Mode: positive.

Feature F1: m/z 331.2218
ions = [(114.051,375),(129.068,175,"C10H9+"),(130.049,1143,"C5H8NO3+"),(131.053,314),(138.058,515),(142.049,2295,"C6H8NO3+"),(143.059,126),(145.022,118),(147.815,118),(149.060,166,"C9H9O2+"),(156.065,1174,"C7H10NO3+"),(157.070,366),(159.074,589),(166.972,113),(171.015,188),(173.097,144),(174.073,126),(184.061,3957),(185.063,715),(194.988,209),(201.085,301,"C8H13N2O4+"),(202.004,279),(202.070,1636,"C8H12NO5+"),(203.072,201),(219.051,118),(219.097,362,"C8H15N2O5+"),(227.201,126),(235.010,118),(285.216,118),(288.921,118),(307.205,161),(308.955,196),(313.218,183),(314.154,131),(314.195,554,"C16H28NO5+ (loss of NH3)"),(331.222,9999,"precursor")]
Tentative composition C16H31N2O5+. A better scan would help confirm this. Retention time: 158 s.

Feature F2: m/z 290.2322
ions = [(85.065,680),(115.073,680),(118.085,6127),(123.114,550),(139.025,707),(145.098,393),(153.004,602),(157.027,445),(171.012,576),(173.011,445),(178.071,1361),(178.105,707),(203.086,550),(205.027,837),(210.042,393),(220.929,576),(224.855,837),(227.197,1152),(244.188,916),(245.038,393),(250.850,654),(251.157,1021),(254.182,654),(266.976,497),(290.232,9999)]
Candidate ion formulas, none certain: C15H32NO4+, score 0.14. Retention time: 158 s.

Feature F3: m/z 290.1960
ions = [(100.039,415,"C4H6NO2+"),(116.004,574),(118.049,4482,"C4H8NO3+"),(118.086,2839,"C5H12NO2+"),(119.089,399),(132.065,3891,"C5H10NO3+"),(140.957,271),(153.011,558),(171.022,415),(172.951,463),(173.010,383),(173.916,446),(178.070,4148,"C6H12NO5+"),(178.106,861,"C7H16NO4+"),(184.012,431),(190.021,446),(190.048,638),(202.109,367),(205.004,431),(205.113,367),(216.128,351),(227.204,1180),(229.039,415),(231.140,383),(234.176,383),(236.990,335),(238.020,574),(244.189,829,"C13H26NO3+ (loss of CH2O2)"),(246.994,351),(253.159,351),(267.043,367),(269.035,335),(270.242,303),(272.220,367),(287.080,558),(290.196,9999,"precursor")]
Likely formula C14H27NO5 ([M+H]+, ion C14H28NO5+). Retention time: 159 s.
Chance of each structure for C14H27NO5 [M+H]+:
0.15 ditert-butyl (2S)-2-(2-hydroxyethylamino)butanedioate, CC(C)(C)OC(=O)CC(NCCO)C(=O)OC(C)(C)C
0.03 CC(O)N(CC(=O)OC(C)(C)C)CC(=O)OC(C)(C)C
0.82 none of these

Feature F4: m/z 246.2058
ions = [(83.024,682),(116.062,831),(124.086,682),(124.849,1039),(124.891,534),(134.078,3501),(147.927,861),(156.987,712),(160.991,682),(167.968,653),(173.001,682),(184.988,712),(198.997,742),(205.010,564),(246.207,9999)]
Tentative composition C13H28NO3+. A better scan would help confirm this. Retention time: 159 s.

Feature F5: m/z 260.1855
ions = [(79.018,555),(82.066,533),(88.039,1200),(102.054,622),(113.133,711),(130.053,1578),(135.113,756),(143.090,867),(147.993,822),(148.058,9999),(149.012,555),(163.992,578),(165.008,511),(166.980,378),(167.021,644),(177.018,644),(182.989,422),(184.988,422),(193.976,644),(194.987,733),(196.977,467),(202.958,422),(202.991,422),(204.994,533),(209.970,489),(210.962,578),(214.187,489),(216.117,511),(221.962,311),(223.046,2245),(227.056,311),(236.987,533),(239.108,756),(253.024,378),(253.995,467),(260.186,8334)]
Tentative composition C13H26NO4+. A better scan would help confirm this. Much of the strong signal is not assigned to this ion. Retention time: 161 s.

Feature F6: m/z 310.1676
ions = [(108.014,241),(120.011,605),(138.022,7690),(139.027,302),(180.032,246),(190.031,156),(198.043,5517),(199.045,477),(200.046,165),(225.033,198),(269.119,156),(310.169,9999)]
Candidate ion formulas, none certain: C13H28NO5S+, score 0.23. Retention time: 163 s.

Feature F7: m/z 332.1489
ions = [(79.023,464),(104.956,365),(116.075,407),(139.911,295),(150.974,295),(159.973,365),(160.001,4409),(167.041,337),(170.957,281),(171.016,787),(179.014,323),(180.007,435),(184.057,478),(184.990,351),(185.060,365,"C12H9O2+"),(202.012,604),(210.036,534),(215.860,323),(219.982,435),(220.024,2107,"C10H6NO5+"),(220.083,449),(220.989,379),(222.022,379),(223.113,281,"C16H15O+"),(227.200,281),(230.052,449),(247.070,506),(269.089,379),(272.152,309),(273.001,379),(273.996,407),(304.363,548),(308.213,478),(310.036,309),(330.233,323),(332.151,9999,"precursor")]
Tentative composition C18H22NO5+. This ion alone may not settle the call. Retention time: 163 s.

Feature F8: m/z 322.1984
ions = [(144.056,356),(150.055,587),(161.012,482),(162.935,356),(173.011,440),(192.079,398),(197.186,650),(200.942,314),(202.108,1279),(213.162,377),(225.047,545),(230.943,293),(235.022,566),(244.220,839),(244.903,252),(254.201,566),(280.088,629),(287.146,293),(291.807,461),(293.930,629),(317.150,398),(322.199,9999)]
Composition C16H29NNaO4+; not identified further. This ion alone may not settle the call. Retention time: 166 s.

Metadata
Organism: Mus musculus
Mass spectrometer: maXis
Dataset: CalTech murine model autism study
Keywords: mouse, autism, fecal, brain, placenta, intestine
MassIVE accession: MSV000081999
